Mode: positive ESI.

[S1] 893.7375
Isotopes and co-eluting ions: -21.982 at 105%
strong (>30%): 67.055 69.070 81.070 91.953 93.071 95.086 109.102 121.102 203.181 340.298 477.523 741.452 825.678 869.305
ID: Best ion formula, uncertain: C57H98NO6+. RT = 1181 s Collision energy 27.5.

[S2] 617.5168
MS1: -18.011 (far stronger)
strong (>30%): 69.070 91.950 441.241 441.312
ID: Best ion formula, uncertain: C39H69O5+. A better scan would help confirm this. Some main peaks are unassigned, so the spectrum may be mixed. RT = 1181 s Collision energy 27.5.

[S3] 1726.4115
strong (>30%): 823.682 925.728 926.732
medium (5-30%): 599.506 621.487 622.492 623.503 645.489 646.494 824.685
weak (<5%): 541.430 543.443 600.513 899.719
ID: Best ion formula, uncertain: C112H189O12+. Another ion of the same compound would help confirm this. Some main peaks are unassigned, so the spectrum may be mixed. RT = 1183 s Collision energy 27.5.

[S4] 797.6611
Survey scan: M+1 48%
strong (>30%): 797.665 [C49H90NaO6+ precursor]
medium (5-30%): 57.070 [C4H9+] 81.071 [C6H9+] 91.951 95.086 [C7H11+] 109.102 [C8H13+] 495.443 517.423 519.441 541.424 [C33H58NaO4+] 575.499 [C35H68NaO4+] 597.489 [C37H66NaO4+]
weak (<5%): 71.086 [C5H11+] 83.086 [C6H11+]
ID: Ion C49H90NaO6+, likely [M+Na]+ of C49H90O6; structure open. Class: Glycerolipids. Confidence 0.87. RT = 1183 s Collision energy 27.5.

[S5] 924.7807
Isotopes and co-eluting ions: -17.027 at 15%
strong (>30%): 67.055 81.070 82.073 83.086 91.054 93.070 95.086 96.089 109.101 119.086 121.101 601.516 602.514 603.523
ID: Low-mass fragments fit 121.101 C9H13+, 119.086 C9H11+, 109.101 C8H13+, 95.086 C7H11+, 93.070 C7H9+, 91.054 C7H7+, 83.086 C6H11+, 81.070 C6H9+, 67.055 C5H7+. Possible markers: 91.054 (benzyl or tropylium). RT = 1183 s Collision energy 27.5.

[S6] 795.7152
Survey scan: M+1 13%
strong (>30%): 57.070 [C4H9+] 67.055 [C5H7+] 71.086 [C5H11+] 81.070 [C6H9+] 85.101 [C6H13+] 91.949 95.086 [C7H11+] 109.102 [C8H13+] 496.446 497.450 498.455 [C30H60NO4+] 521.450 522.454 [C32H60NO4+] 578.516 [C36H68NO4+]
ID: Best ion formula, uncertain: C48H95N2O6+. Another ion of the same compound would help confirm this. Confidence 0.67. RT = 1183 s Collision energy 27.5.

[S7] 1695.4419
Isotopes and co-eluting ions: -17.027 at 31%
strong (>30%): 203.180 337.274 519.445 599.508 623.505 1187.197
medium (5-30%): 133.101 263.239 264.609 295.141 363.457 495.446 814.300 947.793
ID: Composition C108H192NO12+; not identified further. Another ion of the same compound would help confirm this. RT = 1183 s Collision energy 27.5.

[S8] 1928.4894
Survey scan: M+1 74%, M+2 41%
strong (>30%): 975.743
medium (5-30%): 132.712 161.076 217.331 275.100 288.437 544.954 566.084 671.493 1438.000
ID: Best ion formula, uncertain: C126H200NaO12+. Another ion of the same compound would help confirm this. Some main peaks are unassigned, so the spectrum may be mixed. RT = 1183 s Collision energy 27.5.

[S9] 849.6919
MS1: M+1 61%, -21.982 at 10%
strong (>30%): 569.456 849.697 [C53H94NaO6+ precursor]
medium (5-30%): 67.055 [C5H7+] 81.070 [C6H9+] 95.086 [C7H11+] 109.101 [C8H13+] 547.474 595.472 599.507 621.489 [C39H66NaO4+]
weak (<5%): 83.086 [C6H11+] 121.102 [C9H13+] 123.117 [C9H15+] 263.238 [C18H31O+]
ID: Best ion formula, uncertain: C53H94NaO6+. RT = 1184 s Collision energy 27.5.

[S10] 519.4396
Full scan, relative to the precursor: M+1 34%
strong (>30%): 57.070 [C4H9+] 67.055 [C5H7+] 71.086 [C5H11+] 81.070 [C6H9+] 95.086 [C7H11+] 109.102 [C8H13+] 519.443 [C33H59O4+ precursor]
medium (5-30%): 83.086 [C6H11+] 85.102 [C6H13+] 91.953 93.070 [C7H9+] 97.102 [C7H13+] 123.117 [C9H15+] 183.176 [C12H23O+]
ID: Best ion formula, uncertain: C33H59O4+. Confidence 0.76. RT = 1186 s Collision energy 27.5.

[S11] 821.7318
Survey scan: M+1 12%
strong (>30%): 67.055 [C5H7+] 81.070 [C6H9+] 83.086 [C6H11+] 91.953 95.086 [C7H11+] 96.089 109.102 [C8H13+] 520.444 521.450 [C28H61N2O6+] 522.458 523.466 524.467 [C32H62NO4+] 603.528 [C38H69NO4+•] 604.529 [C38H70NO4+]
ID: Best ion formula, uncertain: C50H97N2O6+. Another ion of the same compound would help confirm this. Confidence 0.61. RT = 1186 s Collision energy 27.5.

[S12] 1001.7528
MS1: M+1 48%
strong (>30%): 91.953 697.518 1001.761 [C65H102NaO6+ precursor]
medium (5-30%): 81.070 [C6H9+] 90.977 91.054 [C7H7+] 91.947 93.070 [C7H9+] 669.484 [C43H66NaO4+] 839.578
weak (<5%): 119.086 [C9H11+] 268.732
ID: Best ion formula, uncertain: C65H102NaO6+. RT = 1186 s Collision energy 27.5.

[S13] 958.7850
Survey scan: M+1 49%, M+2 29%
strong (>30%): 67.055 [C5H7+] 81.071 [C6H9+] 91.055 [C7H7+] 91.953 93.071 [C7H9+] 95.086 [C7H11+] 105.070 [C8H9+] 109.102 [C8H13+] 119.086 [C9H11+] 121.102 [C9H13+] 133.102 [C10H13+] 203.181 [C15H23+] 337.275 [C21H37O3+] 637.524
ID: Best ion formula, uncertain: C62H104NO6+. Confidence 0.77. RT = 1186 s Collision energy 27.5.

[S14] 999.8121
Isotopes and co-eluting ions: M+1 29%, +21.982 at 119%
strong (>30%): 81.070 [C6H9+] 91.055 [C7H7+] 91.949 93.070 [C7H9+] 95.086 [C7H11+] 105.070 [C8H9+] 119.086 [C9H11+] 121.102 [C9H13+] 157.101 [C12H13+] 246.231 387.953 479.711 642.120 811.980
ID: Best ion formula, uncertain: C64H107N2O6+. Another ion of the same compound would help confirm this. Confidence 0.72. RT = 1186 s Collision energy 27.5.

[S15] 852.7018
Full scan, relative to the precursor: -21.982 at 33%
strong (>30%): 91.951 852.708 [C52H95NNaO6+ precursor]
medium (5-30%): 66.948 69.065 81.070 [C6H9+] 95.086 [C7H11+] 121.153 162.179 229.048 [C11H10NaO4+] 548.480 [C36H63NNaO+] 549.476 570.455 571.458 572.465
ID: Best ion formula, uncertain: C52H95NNaO6+. Another ion of the same compound would help confirm this. Confidence 0.78. RT = 1187 s Collision energy 27.5.

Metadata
Organism: Mus musculus
Acquired on: Thermo Q Exactive Orbitrap
Study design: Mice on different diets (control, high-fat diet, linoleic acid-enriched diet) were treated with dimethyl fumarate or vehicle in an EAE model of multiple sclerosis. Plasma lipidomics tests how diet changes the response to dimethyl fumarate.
Treatment: dimethyl fumarate
Material: blood plasma
Medium: high-fat diet
This injection: diet: HFD; sample source: Plasma
Study: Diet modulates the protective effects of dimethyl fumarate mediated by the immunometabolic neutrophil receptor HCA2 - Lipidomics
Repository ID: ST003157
